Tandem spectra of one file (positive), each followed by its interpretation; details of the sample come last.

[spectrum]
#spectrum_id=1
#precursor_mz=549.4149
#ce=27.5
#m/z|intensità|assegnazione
55.0551|29|C4H7+
67.0550|41|C5H7+
69.0707|39|C5H9+
81.0705|81|C6H9+
95.0860|39|C7H11+
105.0702|26|C8H9+
147.1167|50|C11H15+
165.1274|26|C11H17O+
267.1590|69|C15H23O4+
549.4149|100|precursor
Annotation: Best ion formula, uncertain: C31H58NaO6+.

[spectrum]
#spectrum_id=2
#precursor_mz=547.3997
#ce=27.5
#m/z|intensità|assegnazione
67.0550|60|C5H7+
79.0549|28|C6H7+
81.0341|26|C5H5O+
81.0705|57|C6H9+
91.0548|23|C7H7+
93.0704|23|C7H9+
95.0861|38|C7H11+
193.1224|25|C12H17O2+
211.1329|31|C12H19O3+
547.3998|100|precursor
Annotation: Best ion formula, uncertain: C33H55O6+.

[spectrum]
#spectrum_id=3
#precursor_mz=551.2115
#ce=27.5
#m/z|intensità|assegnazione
129.0700|11|C10H9+
137.0596|26|C8H9O2+
149.0597|10|C9H9O2+
157.0647|11|C11H9O+
167.0703|50|C9H11O3+
177.0546|20|C10H9O3+
181.0494|14|C9H9O4+
189.0908|11|C12H13O2+
217.0858|8|C13H13O3+
371.1486|100|C21H23O6+ loss of C6H12O6
Annotation: Ion C27H35O12+, likely [M+H]+ of C27H34O12; structure open.
Candidates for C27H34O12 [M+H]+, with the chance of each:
- COc1cc(CC2COC(=O)C2Cc2cc(OC)c(O)c(OC)c2)ccc1OC1OC(CO)C(O)C(O)C1O (in silico) 6%
- COc1cc(CC2COC(=O)C2Cc2cc(OC)c(OC3OC(CO)C(O)C(O)C3O)c(OC)c2)ccc1O (in silico) 4%
- not listed 90%

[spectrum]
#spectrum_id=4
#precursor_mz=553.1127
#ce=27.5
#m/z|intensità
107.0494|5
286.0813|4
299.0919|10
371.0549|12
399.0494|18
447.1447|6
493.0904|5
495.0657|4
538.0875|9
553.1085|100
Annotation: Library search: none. Formula: undetermined. By mass alone: 107.0494 C7H7O+.

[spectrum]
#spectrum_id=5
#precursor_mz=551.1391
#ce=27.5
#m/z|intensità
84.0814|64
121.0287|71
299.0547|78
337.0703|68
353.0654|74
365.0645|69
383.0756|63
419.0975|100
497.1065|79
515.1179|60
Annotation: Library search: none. Formula: undetermined. Mass differences fit 2 H2O to 515.1179, C5H8O4 to 419.0975. By mass alone: 84.0814 C5H10N+.

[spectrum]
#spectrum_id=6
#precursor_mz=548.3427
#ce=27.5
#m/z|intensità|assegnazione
67.0550|40|C5H7+
79.0549|35|C6H7+
81.0705|42|C6H9+
93.0703|53|C7H9+
95.0860|43|C7H11+
107.0857|34|C8H11+
119.0857|37|C9H11+
259.2055|48|C18H27O+
277.2164|39|C18H29O2+
351.2523|100|C21H35O4+ loss of C6H15NO6
Annotation: Tentatively the lipid MGMG 18:3;O (C27H46O10, [M+NH4]+).

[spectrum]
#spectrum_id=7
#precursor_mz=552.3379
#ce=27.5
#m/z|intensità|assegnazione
81.0705|33|C6H9+
93.0704|28|C7H9+
95.0860|32|C7H11+
121.1013|40|C9H13+
133.1012|33|C10H13+
151.1117|28|C10H15O+
301.2159|83|C20H29O2+
319.2264|83|
337.2370|100|
355.2477|42|C20H35O5+ loss of C6H15NO6
Annotation: Ion C26H50NO11+, likely [M+NH4]+ of C26H46O11; structure open.

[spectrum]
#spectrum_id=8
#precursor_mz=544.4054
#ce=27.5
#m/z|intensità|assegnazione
57.0707|29|C4H9+
71.0863|41|C5H11+
73.0656|8|C4H9O+
89.0603|100|C4H9O2+
117.0912|8|C6H13O2+
133.0860|48|C6H13O3+
177.1123|24|C8H17O4+
201.1850|14|C12H25O2+
245.2111|10|C14H29O3+
527.3793|15|C26H55O10+ loss of NH3
Annotation: [M+NH4]+ of C26H54O10; best candidate, uncertain: CCCCCCCCOCCOCCOCCOCCOCCOCCOCCOCCOCCO.
Candidates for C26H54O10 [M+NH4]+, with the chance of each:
- CCCCCCCCOCCOCCOCCOCCOCCOCCOCCOCCOCCO 57%
- CCCCC(CC)COCCOCCOCCOCCOCCOCCOCCOCCOCCO 7%
- not listed 36%

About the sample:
Organism listed for the study: Lespedeza thunbergii subsp. Formosa
Instrument: Q Exactive
Dataset: Reference metabolome of Lespedeza thunbergii subsp. Formosa, several tissues, redundant spectra removed
